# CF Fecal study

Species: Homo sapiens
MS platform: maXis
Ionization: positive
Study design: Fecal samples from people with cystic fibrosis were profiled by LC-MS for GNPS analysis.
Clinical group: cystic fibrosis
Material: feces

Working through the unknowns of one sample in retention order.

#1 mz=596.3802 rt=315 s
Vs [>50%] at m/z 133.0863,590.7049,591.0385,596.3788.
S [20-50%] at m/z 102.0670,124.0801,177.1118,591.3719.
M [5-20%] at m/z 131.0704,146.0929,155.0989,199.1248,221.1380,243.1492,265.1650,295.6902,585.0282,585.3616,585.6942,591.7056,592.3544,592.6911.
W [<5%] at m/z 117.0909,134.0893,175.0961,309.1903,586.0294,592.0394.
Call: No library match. Formula: undetermined.

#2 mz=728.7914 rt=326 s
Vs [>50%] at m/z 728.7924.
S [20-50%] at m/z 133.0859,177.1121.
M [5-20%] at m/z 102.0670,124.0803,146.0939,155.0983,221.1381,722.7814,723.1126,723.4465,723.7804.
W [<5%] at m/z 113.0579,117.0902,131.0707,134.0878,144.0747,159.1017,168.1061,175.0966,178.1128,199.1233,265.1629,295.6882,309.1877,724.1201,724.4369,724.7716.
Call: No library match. Formula: undetermined. Small ions: 159.1017 C8H15O3+.

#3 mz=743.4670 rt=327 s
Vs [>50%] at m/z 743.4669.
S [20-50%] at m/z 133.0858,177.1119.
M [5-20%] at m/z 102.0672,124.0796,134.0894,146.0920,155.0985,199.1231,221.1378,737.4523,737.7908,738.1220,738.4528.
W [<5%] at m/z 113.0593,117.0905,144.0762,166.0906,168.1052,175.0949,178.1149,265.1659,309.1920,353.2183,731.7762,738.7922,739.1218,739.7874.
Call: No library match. Formula: undetermined. Small ions: 144.0762 C5H10N3O2+.

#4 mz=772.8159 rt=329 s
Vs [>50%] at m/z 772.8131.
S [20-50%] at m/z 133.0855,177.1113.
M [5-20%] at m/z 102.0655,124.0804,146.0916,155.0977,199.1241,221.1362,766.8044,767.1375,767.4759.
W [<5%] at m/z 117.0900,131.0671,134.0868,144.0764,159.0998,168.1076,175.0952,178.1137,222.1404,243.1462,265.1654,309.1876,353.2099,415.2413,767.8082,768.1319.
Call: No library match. Formula: undetermined. Small ions: 144.0764 C5H10N3O2+, 102.0655 C3H8N3O+.

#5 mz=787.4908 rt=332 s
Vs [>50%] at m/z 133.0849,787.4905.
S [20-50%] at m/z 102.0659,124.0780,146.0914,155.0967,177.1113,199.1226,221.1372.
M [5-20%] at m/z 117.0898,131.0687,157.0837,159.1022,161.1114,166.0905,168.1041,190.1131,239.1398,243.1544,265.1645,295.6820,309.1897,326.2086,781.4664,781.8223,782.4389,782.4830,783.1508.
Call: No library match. Formula: undetermined. Small ions: 159.1022 C8H15O3+, 102.0659 C3H8N3O+.

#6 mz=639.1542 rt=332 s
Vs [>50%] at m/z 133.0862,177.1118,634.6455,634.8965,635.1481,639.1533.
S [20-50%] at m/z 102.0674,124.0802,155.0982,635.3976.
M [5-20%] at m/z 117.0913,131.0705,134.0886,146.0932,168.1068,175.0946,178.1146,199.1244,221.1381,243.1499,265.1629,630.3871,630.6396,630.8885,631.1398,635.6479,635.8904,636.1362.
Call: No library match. Formula: undetermined. Small ions: 117.0913 C6H13O2+.

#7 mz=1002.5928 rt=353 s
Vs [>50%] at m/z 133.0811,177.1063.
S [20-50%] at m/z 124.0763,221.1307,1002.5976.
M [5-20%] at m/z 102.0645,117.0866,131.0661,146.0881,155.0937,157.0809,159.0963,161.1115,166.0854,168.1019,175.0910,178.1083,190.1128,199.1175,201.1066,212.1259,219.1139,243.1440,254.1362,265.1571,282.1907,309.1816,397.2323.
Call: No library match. Formula: undetermined.

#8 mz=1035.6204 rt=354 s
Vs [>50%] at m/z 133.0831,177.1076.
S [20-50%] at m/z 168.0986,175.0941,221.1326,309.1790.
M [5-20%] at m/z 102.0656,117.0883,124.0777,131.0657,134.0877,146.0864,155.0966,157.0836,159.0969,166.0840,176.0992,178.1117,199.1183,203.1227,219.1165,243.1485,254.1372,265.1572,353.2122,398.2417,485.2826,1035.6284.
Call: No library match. Formula: undetermined. Small ions: 102.0656 C3H8N3O+.

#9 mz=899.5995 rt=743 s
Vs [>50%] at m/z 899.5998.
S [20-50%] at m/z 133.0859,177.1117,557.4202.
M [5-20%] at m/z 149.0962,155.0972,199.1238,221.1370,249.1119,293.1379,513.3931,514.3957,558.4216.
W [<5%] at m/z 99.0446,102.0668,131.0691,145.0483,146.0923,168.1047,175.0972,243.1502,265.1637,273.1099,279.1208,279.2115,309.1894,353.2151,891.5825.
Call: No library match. Formula: undetermined. Small ions: 149.0962 C10H13O+, 99.0446 C5H7O2+.

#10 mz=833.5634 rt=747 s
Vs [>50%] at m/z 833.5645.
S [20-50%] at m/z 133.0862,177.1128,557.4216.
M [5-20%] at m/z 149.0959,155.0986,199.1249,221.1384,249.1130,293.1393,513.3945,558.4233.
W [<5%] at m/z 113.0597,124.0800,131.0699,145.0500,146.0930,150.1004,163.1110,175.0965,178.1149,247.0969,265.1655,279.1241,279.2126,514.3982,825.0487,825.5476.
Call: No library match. Formula: undetermined.

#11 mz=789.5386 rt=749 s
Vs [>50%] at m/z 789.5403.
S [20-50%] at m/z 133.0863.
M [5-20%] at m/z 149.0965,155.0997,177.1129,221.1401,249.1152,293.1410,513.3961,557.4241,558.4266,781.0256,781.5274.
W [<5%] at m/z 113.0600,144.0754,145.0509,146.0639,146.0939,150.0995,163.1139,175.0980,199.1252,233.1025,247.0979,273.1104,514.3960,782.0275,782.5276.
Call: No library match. Formula: undetermined. Small ions: 149.0965 C10H13O+, 113.0600 C6H9O2+.

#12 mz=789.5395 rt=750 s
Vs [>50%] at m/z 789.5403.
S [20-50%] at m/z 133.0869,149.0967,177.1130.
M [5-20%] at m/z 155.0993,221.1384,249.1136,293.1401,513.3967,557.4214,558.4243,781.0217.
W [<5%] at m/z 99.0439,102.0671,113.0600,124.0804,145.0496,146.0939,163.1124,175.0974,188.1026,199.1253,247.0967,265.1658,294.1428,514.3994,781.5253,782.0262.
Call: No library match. Formula: undetermined. Small ions: 163.1124 C11H15O+, 149.0967 C10H13O+, 113.0600 C6H9O2+.

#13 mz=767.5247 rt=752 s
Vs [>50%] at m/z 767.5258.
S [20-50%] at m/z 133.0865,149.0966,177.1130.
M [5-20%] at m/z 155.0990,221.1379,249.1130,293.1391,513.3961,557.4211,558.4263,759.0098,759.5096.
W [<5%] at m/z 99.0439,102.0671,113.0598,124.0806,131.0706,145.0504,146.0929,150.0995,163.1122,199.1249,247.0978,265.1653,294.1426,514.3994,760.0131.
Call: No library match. Formula: undetermined. Small ions: 163.1122 C11H15O+, 149.0966 C10H13O+.

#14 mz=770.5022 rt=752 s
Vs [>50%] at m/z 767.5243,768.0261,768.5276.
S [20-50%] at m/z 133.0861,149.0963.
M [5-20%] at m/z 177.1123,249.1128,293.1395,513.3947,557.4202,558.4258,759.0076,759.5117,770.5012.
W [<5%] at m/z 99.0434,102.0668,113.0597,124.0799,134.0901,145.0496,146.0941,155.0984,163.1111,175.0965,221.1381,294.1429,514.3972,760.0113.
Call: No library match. Formula: undetermined. Small ions: 149.0963 C10H13O+.

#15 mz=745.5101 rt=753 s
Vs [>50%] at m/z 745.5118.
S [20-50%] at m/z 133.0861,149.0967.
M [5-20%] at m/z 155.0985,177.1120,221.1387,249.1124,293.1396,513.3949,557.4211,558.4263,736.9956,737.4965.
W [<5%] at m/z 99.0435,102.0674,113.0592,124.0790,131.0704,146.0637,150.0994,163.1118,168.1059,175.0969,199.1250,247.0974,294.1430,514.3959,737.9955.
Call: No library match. Formula: undetermined. Small ions: 149.0967 C10H13O+.

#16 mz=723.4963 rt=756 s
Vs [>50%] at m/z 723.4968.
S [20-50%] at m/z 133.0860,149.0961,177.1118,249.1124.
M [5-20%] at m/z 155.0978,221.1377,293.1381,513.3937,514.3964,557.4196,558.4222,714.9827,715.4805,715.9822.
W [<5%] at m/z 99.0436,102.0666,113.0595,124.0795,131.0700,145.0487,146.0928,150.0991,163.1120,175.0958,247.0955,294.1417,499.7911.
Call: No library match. Formula candidates: C41H72O8P+ 0.35. Small ions: 163.1120 C11H15O+.

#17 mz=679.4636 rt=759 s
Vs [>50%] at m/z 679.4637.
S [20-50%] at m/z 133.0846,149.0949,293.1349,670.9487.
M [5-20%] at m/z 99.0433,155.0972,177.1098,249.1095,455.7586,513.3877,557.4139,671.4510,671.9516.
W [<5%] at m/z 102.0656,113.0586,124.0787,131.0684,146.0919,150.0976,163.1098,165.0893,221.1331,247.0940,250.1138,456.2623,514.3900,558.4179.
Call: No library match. Formula: undetermined. Small ions: 102.0656 C3H8N3O+.

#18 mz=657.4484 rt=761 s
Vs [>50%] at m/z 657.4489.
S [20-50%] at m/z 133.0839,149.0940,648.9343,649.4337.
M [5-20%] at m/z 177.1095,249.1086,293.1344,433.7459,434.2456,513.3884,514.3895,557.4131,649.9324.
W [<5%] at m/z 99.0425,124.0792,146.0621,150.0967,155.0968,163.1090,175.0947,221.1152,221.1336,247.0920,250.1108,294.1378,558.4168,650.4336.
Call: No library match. Formula: undetermined.

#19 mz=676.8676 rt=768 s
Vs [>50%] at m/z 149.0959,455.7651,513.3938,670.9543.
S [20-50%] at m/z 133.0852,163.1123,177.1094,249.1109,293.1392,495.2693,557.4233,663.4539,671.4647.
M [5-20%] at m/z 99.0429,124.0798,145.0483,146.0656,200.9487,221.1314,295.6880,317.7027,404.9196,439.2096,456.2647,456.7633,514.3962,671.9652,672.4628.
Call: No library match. Formula: undetermined. Small ions: 163.1123 C11H15O+.

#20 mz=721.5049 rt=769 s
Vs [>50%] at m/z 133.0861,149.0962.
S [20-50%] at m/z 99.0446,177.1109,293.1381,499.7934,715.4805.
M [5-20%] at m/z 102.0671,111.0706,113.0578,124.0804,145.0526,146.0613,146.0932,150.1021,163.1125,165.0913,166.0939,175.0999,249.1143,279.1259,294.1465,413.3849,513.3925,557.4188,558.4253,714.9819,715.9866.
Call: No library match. Formula: undetermined. Small ions: 163.1125 C11H15O+, 149.0962 C10H13O+, 99.0446 C5H7O2+.

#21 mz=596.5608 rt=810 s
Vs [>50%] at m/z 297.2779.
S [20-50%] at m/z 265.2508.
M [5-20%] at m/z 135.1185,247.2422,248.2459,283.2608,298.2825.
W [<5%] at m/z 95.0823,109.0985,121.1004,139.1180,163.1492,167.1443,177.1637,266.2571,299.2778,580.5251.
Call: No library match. Formula candidates: C37H74NO4+ 0.70. If C37H74NO4+: fragments: 297.2779 C19H37O2+, 265.2508 C18H33O+, 247.2422 C18H31+, 177.1637 C13H21+.
